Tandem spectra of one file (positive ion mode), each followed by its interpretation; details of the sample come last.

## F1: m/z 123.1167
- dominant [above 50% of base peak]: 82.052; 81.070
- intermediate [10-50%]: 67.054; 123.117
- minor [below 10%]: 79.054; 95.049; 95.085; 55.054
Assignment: Ion formula C9H15+; adduct and structure open. Much of the strong signal is not assigned to this ion. Eluted at 1.0 min.

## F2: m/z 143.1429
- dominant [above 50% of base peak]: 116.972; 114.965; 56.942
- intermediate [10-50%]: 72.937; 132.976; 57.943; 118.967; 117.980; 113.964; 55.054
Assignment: C9H19O+; most likely C9H18O as [M+H]+. No structure assigned. Much of the strong signal is not assigned to this ion. Eluted at 1.0 min.

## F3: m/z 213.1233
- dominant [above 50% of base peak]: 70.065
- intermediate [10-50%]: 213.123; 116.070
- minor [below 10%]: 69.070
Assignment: [M+H]+ of C10H16N2O3; a weak lead is Pro-Pro, O=C(O)C1CCCN1C(=O)C1CCCN1 or something close to it. Class: Carboxylic acids and derivatives. Eluted at 1.1 min.
Peak formulas, by exact mass: 70.065 C4H8N+ (C6H9NO3 lost); 116.070 C5H10NO2+ (C5H7NO lost); 213.123 C10H17N2O3+ precursor
Possible structures for C10H16N2O3 [M+H]+ (probability): Pro-Pro, O=C(O)C1CCCN1C(=O)C1CCCN1, p=58%; none of these, p=42%

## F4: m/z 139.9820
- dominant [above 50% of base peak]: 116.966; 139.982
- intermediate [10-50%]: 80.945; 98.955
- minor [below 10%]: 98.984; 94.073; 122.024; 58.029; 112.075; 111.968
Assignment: Reads as inorganic or metal-containing ion. Eluted at 1.1 min.

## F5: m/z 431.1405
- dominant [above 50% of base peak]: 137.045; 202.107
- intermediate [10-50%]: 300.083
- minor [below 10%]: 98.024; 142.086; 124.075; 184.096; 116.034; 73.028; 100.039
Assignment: Formula candidates: C16H23N4O10+, score 0.57. The first would be C16H22N4O10 as [M+H]+. Under C16H23N4O10+: main product ions: 202.107 C9H16NO4+, 184.096 C9H14NO3+, 142.086 C7H12NO2+, 137.045 C5H5N4O+, 124.075 C7H10NO+, 98.024 C4H4NO2+. Eluted at 1.1 min.

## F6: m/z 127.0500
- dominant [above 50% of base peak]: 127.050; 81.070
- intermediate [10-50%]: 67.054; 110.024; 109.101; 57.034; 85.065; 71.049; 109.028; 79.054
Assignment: C5H7N2O2+; most likely C5H6N2O2 as [M+H]+. No structure assigned. Eluted at 1.1 min.

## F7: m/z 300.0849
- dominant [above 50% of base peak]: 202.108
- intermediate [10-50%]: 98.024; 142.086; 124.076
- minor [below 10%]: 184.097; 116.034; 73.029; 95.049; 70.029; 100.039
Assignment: Likely Phosphopantothenic acid, CC(C)(COP(=O)(O)O)C(O)C(=O)NCCC(=O)O (C9H18NO8P, [M+H]+). Class: Carboxylic acids and derivatives. Eluted at 1.1 min.
Peak formulas, by exact mass: 70.029 C3H4NO+; 73.029 C3H5O2+; 95.049 C6H7O+; 98.024 C4H4NO2+; 100.039 C4H6NO2+; 116.034 C4H6NO3+ from *C(=O)NCCC(=O)O; 124.076 C7H10NO+ (C2H9O7P lost); 142.086 C7H12NO2+ (C2H7O6P lost); 202.108 C9H16NO4+ from *CC(C)(C)C(O)C(=O)NCCC(=O)O
Possible structures for C9H18NO8P [M+H]+ (probability): Phosphopantothenic acid, CC(C)(COP(=O)(O)O)C(O)C(=O)NCCC(=O)O, p=82%; none of these, p=18%

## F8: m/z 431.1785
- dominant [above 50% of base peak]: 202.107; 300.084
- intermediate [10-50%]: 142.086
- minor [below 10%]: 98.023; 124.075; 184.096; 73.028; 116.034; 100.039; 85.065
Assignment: Small ions: 142.086 C7H12NO2+, 124.075 C7H10NO+, 98.023 C4H4NO2+, 73.028 C3H5O2+. Formula candidates: C20H28N2NaO7+, score 0.17. Eluted at 1.1 min.

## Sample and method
Organism: Mus musculus
Acquired on: Q Exactive
Study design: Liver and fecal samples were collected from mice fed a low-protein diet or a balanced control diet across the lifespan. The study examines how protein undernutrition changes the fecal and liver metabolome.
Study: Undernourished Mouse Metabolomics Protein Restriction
